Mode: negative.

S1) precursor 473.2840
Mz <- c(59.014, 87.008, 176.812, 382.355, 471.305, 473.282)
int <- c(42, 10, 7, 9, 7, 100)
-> Formula candidates: C27H41N2O3S- (53% of fragment height). The spectrum may be mixed. tR 7.3 min. Energy setting: 30.

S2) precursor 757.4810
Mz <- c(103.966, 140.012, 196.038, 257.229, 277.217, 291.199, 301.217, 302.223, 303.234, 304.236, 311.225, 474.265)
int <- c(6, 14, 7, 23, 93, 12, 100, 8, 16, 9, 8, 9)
ann <- c(NA, "C6H4O4-•", NA, NA, "C18H29O2-", NA, "C20H29O2-", NA, NA, NA, NA, NA)
-> Likely formula C44H71O8P ([M-H]-, ion C44H70O8P-). Class: Glycerophospholipids. (p = 0.79). tR 7.3 min. Energy setting: 30.
Structure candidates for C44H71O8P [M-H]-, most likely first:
- CCC=CCC=CCC=CCC=CCC=CCCCCCC(=O)OC(COC(=O)CCCCCCCC=CCC=CCC=CCC)COP(=O)(O)OC, p=0.17
- CCC=CCC=CCC=CCC=CCCCCCCC(=O)OCC(COP(=O)(O)OC)OC(=O)CCCCCCC=CCC=CCC=CCC=CCC, p=0.04
- CCC=CCC=CCC=CCC=CCC=CCCCC(=O)OC(COC(=O)CCCCCCCCCC=CCC=CCC=CCC)COP(=O)(O)OC, p=0.04
- none of these, p=0.75

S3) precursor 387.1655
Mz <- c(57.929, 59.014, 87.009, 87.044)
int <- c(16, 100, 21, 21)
ann <- c(NA, "C2H3O2-", "C3H3O3-", "C4H7O2-")
-> Ion formula probably C18H27O9-. (p = 0.90) The spectrum may be mixed. tR 7.3 min. Energy setting: 30.

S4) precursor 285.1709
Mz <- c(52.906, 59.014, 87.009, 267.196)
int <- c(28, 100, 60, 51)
ann <- c(NA, "C2H3O2-", "C3H3O3-", NA)
-> Ion formula probably C15H25O5-. (p = 0.62) The spectrum may be mixed. tR 7.3 min. Energy setting: 30.

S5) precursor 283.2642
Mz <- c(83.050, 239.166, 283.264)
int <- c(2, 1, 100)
ann <- c("C5H7O-", NA, "C18H35O2- (precursor)")
-> Ion formula C18H35O2-; adduct and structure open. A better scan would help confirm this. (p = 0.96). tR 7.3 min. Energy setting: 30.

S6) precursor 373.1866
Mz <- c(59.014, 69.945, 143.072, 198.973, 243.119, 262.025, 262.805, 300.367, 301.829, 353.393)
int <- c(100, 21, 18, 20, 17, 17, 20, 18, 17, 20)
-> Ion formula probably C18H29O8-. Much of the strong signal is not assigned to this ion. tR 7.3 min. Energy setting: 30.

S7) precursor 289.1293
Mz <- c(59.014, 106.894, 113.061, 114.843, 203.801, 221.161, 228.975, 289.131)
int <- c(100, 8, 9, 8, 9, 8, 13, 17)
ann <- c("C2H3O2-", NA, "C6H9O2-", NA, NA, NA, NA, "C13H21O7- (precursor)")
-> Ion formula C13H21O7-; adduct and structure open. A better scan would help confirm this. (p = 0.95) The spectrum may be mixed. tR 7.3 min. Energy setting: 30.

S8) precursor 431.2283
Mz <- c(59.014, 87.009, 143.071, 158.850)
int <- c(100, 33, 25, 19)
ann <- c("C2H3O2-", "C3H3O3-", "C7H11O3-", NA)
-> Ion formula probably C21H35O9-. (p = 0.74). tR 7.3 min. Energy setting: 30.

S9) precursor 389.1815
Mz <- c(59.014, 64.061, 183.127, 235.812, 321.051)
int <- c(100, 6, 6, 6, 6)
ann <- c("C2H3O2-", NA, NA, NA, NA)
-> Ion formula probably C18H29O9-. (p = 0.85) The spectrum may be mixed. tR 7.3 min. Energy setting: 30.

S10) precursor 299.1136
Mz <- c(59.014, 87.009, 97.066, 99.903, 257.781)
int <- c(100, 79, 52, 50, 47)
ann <- c("C2H3O2-", "C3H3O3-", "C6H9O-", NA, NA)
-> Ion formula probably C14H19O7-. (p = 0.64) The spectrum may be mixed. tR 7.3 min. Energy setting: 30.

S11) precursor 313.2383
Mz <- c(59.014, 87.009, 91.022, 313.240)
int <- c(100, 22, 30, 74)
ann <- c("C2H3O2-", "C3H3O3-", NA, "C18H33O4- (precursor)")
-> Ion formula probably C18H33O4-. (p = 0.57) The spectrum may be mixed. tR 7.3 min. Energy setting: 30.

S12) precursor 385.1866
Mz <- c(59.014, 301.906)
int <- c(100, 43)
ann <- c("C2H3O2-", NA)
-> Ion formula probably C19H29O8-. A better scan would help confirm this. (p = 0.83) The spectrum may be mixed. tR 7.3 min. Energy setting: 30.

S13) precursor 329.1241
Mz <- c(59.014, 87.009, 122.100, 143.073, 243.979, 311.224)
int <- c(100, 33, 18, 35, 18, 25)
ann <- c("C2H3O2-", "C3H3O3-", NA, NA, NA, NA)
-> Ion formula probably C15H21O8-. A better scan would help confirm this. (p = 0.83) The spectrum may be mixed. tR 7.3 min. Energy setting: 30.

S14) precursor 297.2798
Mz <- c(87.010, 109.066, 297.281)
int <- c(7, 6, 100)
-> Ion formula probably C19H37O2-. A better scan would help confirm this. The spectrum may be mixed. tR 7.3 min. Energy setting: 30.

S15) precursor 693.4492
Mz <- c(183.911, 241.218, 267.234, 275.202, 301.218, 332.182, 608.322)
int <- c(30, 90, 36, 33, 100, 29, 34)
ann <- c(NA, "C15H29O2-", "C17H31O2-", "C18H27O2-", "C20H29O2-", NA, NA)
-> Likely formula C39H67O8P ([M-H]-, ion C39H66O8P-). (p = 0.84). tR 7.3 min. Energy setting: 30.
Structure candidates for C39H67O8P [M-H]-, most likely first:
- CCC=CCC=CCC=CCC=CCCCCC(=O)OC(COC(=O)CCCCCCCC=CCCCCCCC)COP(=O)(O)OC, p=0.45
- CCC=CCC=CCC=CCC=CCC=CCCCC(=O)OC(COC(=O)CCCCCCCCCCCCCC)COP(=O)(O)OC, p=0.15
- none of these, p=0.40

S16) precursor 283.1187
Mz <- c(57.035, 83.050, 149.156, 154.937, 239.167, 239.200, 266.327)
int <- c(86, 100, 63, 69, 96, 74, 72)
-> Ion formula C14H19O6-; adduct and structure open. A better scan would help confirm this. The spectrum may be mixed. tR 7.3 min. Energy setting: 30.

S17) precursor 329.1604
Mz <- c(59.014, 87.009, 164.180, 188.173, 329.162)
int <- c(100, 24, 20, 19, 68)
ann <- c("C2H3O2-", "C3H3O3-", NA, NA, "C16H25O7- (precursor)")
-> Ion formula probably C16H25O7-. (p = 0.85) The spectrum may be mixed. tR 7.3 min. Energy setting: 30.

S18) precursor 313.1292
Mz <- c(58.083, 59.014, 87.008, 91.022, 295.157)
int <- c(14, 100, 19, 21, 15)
ann <- c(NA, "C2H3O2-", "C3H3O3-", NA, NA)
-> Ion formula probably C15H21O7-. (p = 0.72) The spectrum may be mixed. tR 7.3 min. Energy setting: 30.

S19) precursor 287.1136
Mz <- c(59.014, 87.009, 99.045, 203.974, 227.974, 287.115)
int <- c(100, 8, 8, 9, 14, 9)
ann <- c("C2H3O2-", "C3H3O3-", "C5H7O2-", NA, NA, "C13H19O7- (precursor)")
-> Ion formula probably C13H19O7-. (p = 0.56) The spectrum may be mixed. tR 7.3 min. Energy setting: 30.

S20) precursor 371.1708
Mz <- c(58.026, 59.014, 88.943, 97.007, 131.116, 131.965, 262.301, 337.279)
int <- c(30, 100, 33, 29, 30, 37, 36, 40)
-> Ion formula probably C18H27O8-. A better scan would help confirm this. Much of the strong signal is not assigned to this ion. The spectrum may be mixed. tR 7.3 min. Energy setting: 30.

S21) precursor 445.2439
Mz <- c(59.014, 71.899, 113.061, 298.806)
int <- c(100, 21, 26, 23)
ann <- c("C2H3O2-", NA, "C6H9O2-", NA)
-> Ion formula probably C22H37O9-. (p = 0.54) The spectrum may be mixed. tR 7.3 min. Energy setting: 30.

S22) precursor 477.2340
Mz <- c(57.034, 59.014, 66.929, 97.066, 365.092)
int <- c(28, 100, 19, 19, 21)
ann <- c("C3H5O-", "C2H3O2-", NA, "C6H9O-", NA)
-> Ion formula probably C22H37O11-. (p = 0.71) The spectrum may be mixed. tR 7.3 min. Energy setting: 30.

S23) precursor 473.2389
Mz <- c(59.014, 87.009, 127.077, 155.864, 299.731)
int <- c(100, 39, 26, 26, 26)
ann <- c("C2H3O2-", "C3H3O3-", "C7H11O2-", NA, NA)
-> Ion formula probably C23H37O10-. (p = 0.54) The spectrum may be mixed. tR 7.3 min. Energy setting: 30.

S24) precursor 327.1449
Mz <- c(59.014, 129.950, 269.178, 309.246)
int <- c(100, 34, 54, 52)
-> Ion formula probably C16H23O7-. A better scan would help confirm this. The spectrum may be mixed. tR 7.3 min. Energy setting: 30.

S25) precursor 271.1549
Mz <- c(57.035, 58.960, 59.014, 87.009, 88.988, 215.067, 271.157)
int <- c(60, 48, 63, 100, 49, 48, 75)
ann <- c("C3H5O-", NA, "C2H3O2-", "C3H3O3-", "C2HO4-", NA, "C14H23O5- (precursor)")
-> Ion formula probably C14H23O5-. (p = 0.62) The spectrum may be mixed. tR 7.3 min. Energy setting: 30.

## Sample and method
Sample origin: Caenorhabditis elegans
Instrument: Thermo Orbitrap ID-X Tribrid
Preparation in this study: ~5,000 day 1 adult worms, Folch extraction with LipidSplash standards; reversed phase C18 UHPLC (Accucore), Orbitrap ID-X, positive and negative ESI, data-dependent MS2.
Genotype: wild type
Medium: NGM plates with OP50, 51 mM NaCl
Method: negative mode lipidomics, C18
Time: day 1 adult
Material: whole worms (day 1 adults)
Dataset: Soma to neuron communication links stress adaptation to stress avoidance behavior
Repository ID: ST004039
